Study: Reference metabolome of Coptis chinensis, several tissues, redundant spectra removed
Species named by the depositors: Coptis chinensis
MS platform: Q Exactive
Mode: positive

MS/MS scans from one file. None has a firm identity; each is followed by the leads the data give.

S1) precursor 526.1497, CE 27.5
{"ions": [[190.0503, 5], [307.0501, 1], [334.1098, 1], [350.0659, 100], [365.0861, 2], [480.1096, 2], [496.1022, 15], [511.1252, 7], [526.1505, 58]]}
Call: Candidate ion formulas, none certain: C22H28N3O10S+, score 0.09. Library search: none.

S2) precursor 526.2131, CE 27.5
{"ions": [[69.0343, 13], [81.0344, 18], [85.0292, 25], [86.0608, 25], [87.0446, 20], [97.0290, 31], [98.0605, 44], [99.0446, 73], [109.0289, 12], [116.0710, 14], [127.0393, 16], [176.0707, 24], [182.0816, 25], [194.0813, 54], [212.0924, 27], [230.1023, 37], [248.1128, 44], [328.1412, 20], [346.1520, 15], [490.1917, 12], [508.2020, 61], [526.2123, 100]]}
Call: Best ion formula, uncertain: C21H36NO14+. Confidence 0.84.
Peak assignments: m/z 69.0343 C4H5O+ | m/z 81.0344 C5H5O+ | m/z 85.0292 C4H5O2+ | m/z 86.0608 C4H8NO+ | m/z 87.0446 C4H7O2+ | m/z 97.0290 C5H5O2+ | m/z 98.0605 C5H8NO+ | m/z 99.0446 C5H7O2+ | m/z 109.0289 C6H5O2+ | m/z 116.0710 C5H10NO2+ | m/z 127.0393 C6H7O3+ | m/z 176.0707 C10H10NO2+ | m/z 182.0816 C9H12NO3+ | m/z 194.0813 C10H12NO3+ | m/z 212.0924 C10H14NO4+ | m/z 230.1023 C10H16NO5+ | m/z 248.1128 C10H18NO6+ | m/z 490.1917 C21H32NO12+ (loss of 2 H2O) | m/z 508.2020 C21H34NO13+ (loss of H2O) | m/z 526.2123 C21H36NO14+ (precursor)

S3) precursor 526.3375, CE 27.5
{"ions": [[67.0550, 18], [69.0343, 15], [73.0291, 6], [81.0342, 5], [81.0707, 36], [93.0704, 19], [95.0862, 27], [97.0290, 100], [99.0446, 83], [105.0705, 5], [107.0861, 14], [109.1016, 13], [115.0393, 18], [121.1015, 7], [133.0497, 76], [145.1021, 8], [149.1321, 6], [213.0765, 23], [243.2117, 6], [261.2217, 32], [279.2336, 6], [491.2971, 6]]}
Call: Best ion formula, uncertain: C28H48NO8+. Confidence 0.82.
Peak assignments: m/z 67.0550 C5H7+ | m/z 69.0343 C4H5O+ | m/z 73.0291 C3H5O2+ | m/z 81.0342 C5H5O+ | m/z 81.0707 C6H9+ | m/z 93.0704 C7H9+ | m/z 95.0862 C7H11+ | m/z 97.0290 C5H5O2+ | m/z 99.0446 C5H7O2+ | m/z 105.0705 C8H9+ | m/z 107.0861 C8H11+ | m/z 109.1016 C8H13+ | m/z 115.0393 C5H7O3+ | m/z 121.1015 C9H13+ | m/z 133.0497 C5H9O4+ | m/z 145.1021 C11H13+ | m/z 149.1321 C11H17+ | m/z 213.0765 C10H13O5+ | m/z 243.2117 C18H27+ | m/z 261.2217 C18H29O+

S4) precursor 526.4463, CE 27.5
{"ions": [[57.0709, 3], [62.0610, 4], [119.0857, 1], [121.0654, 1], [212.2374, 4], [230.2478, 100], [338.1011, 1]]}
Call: Best ion formula, uncertain: C31H60NO5+. Confidence 0.76.
Peak assignments: m/z 230.2478 C14H32NO+

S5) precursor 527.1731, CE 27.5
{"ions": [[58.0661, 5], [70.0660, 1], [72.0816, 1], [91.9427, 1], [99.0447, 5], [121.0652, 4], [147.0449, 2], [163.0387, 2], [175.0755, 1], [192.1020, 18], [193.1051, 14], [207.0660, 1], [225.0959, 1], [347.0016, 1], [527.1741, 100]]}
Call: Small ions: 121.0652 C8H9O+, 99.0447 C5H7O2+. No confident formula. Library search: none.

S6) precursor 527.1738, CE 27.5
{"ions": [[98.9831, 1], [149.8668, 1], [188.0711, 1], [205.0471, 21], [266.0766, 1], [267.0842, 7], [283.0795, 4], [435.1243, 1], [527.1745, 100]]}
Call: Best ion formula, uncertain: C22H32NaO13+. Confidence 0.87.
Peak assignments: m/z 205.0471 C9H10NaO4+ | m/z 267.0842 C11H16NaO6+ | m/z 283.0795 C11H16NaO7+ | m/z 527.1745 C22H32NaO13+ (precursor)

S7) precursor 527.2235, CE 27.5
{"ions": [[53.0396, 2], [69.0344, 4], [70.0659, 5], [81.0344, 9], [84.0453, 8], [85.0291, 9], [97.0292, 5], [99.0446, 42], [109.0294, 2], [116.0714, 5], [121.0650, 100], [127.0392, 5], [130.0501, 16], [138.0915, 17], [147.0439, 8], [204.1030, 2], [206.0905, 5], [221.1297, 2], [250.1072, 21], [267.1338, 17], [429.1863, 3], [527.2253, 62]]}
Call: Small ions: 138.0915 C8H12NO+, 130.0501 C5H8NO3+, 121.0650 C8H9O+, 99.0446 C5H7O2+, 97.0292 C5H5O2+, 85.0291 C4H5O2+. Candidate ion formulas, none certain: C24H35N2O11+, score 0.31. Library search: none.

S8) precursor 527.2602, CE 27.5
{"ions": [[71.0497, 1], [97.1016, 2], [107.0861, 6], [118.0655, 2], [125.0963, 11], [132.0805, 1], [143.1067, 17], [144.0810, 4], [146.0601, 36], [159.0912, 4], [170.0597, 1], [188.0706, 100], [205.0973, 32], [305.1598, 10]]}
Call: Candidate ion formulas, none certain: C25H39N2O10+, score 0.57. Under C25H39N2O10+: fragment formulas: 305.1598 C14H25O7+, 205.0973 C11H13N2O2+, 188.0706 C11H10NO2+, 159.0912 C10H11N2+, 146.0601 C9H8NO+, 144.0810 C10H10N+, 143.1067 C8H15O2+, 125.0963 C8H13O+, 107.0861 C8H11+. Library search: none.
